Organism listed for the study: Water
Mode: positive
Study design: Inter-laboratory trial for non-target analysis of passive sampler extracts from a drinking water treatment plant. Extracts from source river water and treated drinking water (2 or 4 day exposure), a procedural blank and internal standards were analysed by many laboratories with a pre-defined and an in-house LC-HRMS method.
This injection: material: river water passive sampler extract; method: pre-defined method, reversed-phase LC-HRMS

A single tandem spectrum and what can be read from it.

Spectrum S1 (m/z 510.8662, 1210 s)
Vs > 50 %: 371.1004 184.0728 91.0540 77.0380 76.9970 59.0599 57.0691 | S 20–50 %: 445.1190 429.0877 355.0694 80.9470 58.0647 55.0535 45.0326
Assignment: Fragments with one fitting formula: 91.0540 C7H7+.
